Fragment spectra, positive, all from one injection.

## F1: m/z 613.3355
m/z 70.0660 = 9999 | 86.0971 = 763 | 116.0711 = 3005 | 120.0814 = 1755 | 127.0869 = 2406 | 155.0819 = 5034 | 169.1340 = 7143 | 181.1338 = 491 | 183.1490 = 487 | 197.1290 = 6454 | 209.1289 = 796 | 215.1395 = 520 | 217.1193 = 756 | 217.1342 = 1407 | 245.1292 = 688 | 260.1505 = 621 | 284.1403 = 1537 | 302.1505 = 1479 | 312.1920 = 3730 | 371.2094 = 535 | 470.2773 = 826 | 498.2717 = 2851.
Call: Tentative composition C31H45N6O7+. RT = 548 s.
Peak formulas, by exact mass: 498.2717: C26H36N5O5+; 470.2773: C25H36N5O4+; 371.2094: C20H27N4O3+; 312.1920: C13H24N6O3+•; 302.1505: C16H20N3O3+; 284.1403: C16H18N3O2+; 260.1505: C12H22NO5+; 245.1292: C14H17N2O2+; 217.1342: C13H17N2O+; 217.1193: C9H17N2O4+; 215.1395: C10H19N2O3+; 209.1289: C11H17N2O2+; 197.1290: C10H17N2O2+; 183.1490: C10H19N2O+; 181.1338: C10H17N2O+; 169.1340: C9H17N2O+; 155.0819: C7H11N2O2+; 127.0869: C6H11N2O+; 120.0814: C8H10N+; 116.0711: C5H10NO2+; 86.0971: C5H12N+; 70.0660: C4H8N+

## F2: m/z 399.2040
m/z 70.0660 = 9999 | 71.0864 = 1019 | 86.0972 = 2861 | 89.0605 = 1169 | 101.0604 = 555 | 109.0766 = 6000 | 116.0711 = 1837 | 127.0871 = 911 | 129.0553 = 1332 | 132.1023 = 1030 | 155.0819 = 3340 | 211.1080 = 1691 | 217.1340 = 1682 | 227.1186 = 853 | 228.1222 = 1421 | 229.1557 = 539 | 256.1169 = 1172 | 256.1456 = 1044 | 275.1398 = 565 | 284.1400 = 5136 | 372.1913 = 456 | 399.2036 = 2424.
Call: Ion C21H27N4O4+, likely [M+H]+ of C21H26N4O4; structure open. RT = 550 s.
Peak formulas, by exact mass: 399.2036: precursor; 284.1400: C16H18N3O2+; 275.1398: C15H19N2O3+; 256.1456: C15H18N3O+; 256.1169: C10H16N4O4+•; 229.1557: C11H21N2O3+; 228.1222: C9H16N4O3+•; 227.1186: C14H15N2O+; 217.1340: C13H17N2O+; 211.1080: C10H15N2O3+; 155.0819: C7H11N2O2+; 132.1023: C6H14NO2+; 129.0553: C6H9O3+; 127.0871: C6H11N2O+; 116.0711: C5H10NO2+; 109.0766: C6H9N2+; 101.0604: C5H9O2+; 86.0972: C5H12N+; 71.0864: C5H11+; 70.0660: C4H8N+

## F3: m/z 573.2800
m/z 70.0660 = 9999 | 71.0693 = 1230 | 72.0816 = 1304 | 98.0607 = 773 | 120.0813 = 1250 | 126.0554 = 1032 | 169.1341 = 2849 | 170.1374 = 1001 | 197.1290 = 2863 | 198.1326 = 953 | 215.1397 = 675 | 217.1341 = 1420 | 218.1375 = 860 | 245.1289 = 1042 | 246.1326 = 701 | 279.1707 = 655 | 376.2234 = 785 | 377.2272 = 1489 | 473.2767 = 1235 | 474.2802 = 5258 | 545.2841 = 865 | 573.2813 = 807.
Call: Low-mass fragments fit 169.1341 C9H17N2O+, 126.0554 C6H8NO2+, 120.0813 C8H10N+, 98.0607 C5H8NO+. RT = 547 s

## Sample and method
Organism or sample type: Bacillus amyloliquefaciens
MS platform: Q Exactive
Preparation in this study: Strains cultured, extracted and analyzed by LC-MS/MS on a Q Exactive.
Run details: strain: GZYCT-4
Dataset: Tiny Earth JGI strains Batch 1
